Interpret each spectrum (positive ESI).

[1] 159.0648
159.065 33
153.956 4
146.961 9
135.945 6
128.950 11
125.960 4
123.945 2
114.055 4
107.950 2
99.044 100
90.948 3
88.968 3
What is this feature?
Tentative composition C7H11O4+. tR 170 s.
Peaks:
- 99.044: C5H7O2+
- 159.065: C7H11O4+ (precursor)

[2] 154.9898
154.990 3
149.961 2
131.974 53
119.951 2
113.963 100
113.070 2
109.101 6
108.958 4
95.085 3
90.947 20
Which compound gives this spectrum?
Reads as inorganic or metal-containing ion. tR 152 s.

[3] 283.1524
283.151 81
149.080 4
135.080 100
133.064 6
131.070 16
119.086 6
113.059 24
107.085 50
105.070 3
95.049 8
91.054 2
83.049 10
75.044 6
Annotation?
Formula candidates: C15H23O5+, score 0.89. Under C15H23O5+: main product ions: 149.080 C6H13O4+, 135.080 C9H11O+, 133.064 C9H9O+, 131.070 C6H11O3+, 119.086 C9H11+, 113.059 C6H9O2+, 107.085 C8H11+, 95.049 C6H7O+, 83.049 C5H7O+, 75.044 C3H7O2+. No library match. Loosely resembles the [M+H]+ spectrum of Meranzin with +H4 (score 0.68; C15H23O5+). tR 177 s.

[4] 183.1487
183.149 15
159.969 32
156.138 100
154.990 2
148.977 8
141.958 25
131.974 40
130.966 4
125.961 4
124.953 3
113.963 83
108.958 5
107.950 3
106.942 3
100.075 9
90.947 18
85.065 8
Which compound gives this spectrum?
The ion is C10H19N2O+. This scan alone may not settle the call. Some main peaks are unassigned, so the spectrum may be mixed. tR 165 s.

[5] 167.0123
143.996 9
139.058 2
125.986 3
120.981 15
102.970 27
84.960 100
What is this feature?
Reads as inorganic or metal-containing ion. tR 172 s.

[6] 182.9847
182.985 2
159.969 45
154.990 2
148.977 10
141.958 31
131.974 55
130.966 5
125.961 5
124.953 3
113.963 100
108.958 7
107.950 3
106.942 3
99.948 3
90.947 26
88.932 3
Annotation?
Probably not a sample metabolite as such: iron adduct ion, FeC5H7N2O2+. tR 159 s.

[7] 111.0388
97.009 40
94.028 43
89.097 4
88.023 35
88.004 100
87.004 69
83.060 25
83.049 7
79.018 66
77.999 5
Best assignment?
Formula: undetermined. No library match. tR 176 s.

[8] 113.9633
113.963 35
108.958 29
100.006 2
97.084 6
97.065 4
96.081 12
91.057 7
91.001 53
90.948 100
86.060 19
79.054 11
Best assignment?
Formula: undetermined. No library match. tR 173 s.

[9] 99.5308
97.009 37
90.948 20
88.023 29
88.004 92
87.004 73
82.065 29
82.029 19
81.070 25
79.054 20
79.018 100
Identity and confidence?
Formula: undetermined. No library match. tR 155 s.

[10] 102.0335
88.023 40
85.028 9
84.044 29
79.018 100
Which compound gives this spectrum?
Formula: undetermined. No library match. tR 149 s.

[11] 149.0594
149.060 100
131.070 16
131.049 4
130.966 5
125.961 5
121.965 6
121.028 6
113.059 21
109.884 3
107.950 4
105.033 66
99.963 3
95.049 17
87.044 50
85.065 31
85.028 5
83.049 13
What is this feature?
Tentative composition C9H9O2+. tR 165 s.

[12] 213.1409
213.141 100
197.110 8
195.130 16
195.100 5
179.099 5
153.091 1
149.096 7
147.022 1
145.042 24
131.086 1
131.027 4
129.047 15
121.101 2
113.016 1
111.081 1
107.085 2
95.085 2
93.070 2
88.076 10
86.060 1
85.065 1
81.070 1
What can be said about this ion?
Tentative composition C11H21N2S+. Another ion of the same compound would help confirm this. tR 170 s.

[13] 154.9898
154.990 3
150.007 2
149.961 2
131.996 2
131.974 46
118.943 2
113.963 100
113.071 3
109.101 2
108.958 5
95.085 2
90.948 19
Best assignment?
Reads as inorganic or metal-containing ion. tR 175 s.

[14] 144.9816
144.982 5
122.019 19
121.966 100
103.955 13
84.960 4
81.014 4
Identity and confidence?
Reads as inorganic or metal-containing ion. tR 156 s.

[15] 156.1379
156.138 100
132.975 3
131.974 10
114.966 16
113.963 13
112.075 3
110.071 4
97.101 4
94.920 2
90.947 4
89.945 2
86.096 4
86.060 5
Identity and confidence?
Tentative composition C9H18NO+. tR 166 s.

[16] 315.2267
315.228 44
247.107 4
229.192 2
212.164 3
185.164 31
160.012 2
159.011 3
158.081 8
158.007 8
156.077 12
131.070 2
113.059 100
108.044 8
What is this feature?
Tentative composition C16H31N2O4+. tR 171 s.
Peaks:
- 108.044: C6H6NO+
- 113.059: C6H9O2+
- 158.081: C7H12NO3+
- 185.164: C10H21N2O+
- 315.228: C16H31N2O4+ (precursor)

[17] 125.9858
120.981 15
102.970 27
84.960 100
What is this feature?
Probably not a sample metabolite as such: calcium adduct ion, CaC3H4NO2+. tR 158 s.

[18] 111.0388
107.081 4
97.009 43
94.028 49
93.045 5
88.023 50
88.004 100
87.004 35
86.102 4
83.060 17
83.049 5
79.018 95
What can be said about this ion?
Formula: undetermined. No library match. tR 151 s.

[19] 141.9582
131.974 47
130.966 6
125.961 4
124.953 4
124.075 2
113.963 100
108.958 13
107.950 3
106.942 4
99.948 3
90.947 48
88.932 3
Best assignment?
Reads as inorganic or metal-containing ion. tR 157 s.

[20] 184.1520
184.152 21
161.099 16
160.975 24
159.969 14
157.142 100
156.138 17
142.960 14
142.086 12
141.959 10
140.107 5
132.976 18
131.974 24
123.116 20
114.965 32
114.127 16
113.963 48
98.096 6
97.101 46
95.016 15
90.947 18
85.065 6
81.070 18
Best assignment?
Tentative composition C10H19N2O+. The selected precursor is its M+1 isotope peak. tR 165 s.

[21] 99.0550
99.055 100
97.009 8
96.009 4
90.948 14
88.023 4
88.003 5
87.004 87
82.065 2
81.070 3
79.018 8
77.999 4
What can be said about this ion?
The ion is C4H7N2O+. This scan alone may not settle the call. tR 169 s.

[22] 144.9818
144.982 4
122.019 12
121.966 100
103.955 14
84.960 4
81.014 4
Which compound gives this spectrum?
Reads as inorganic or metal-containing ion. tR 177 s.

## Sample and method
Organism: Homo sapiens
Mass spectrometer: Q Exactive
Method: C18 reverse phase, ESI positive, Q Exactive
Clinical group: no disease reported
Material: tooth powder
Extract: methanol-water (1:1)
Dataset: phase2 1000 teeth
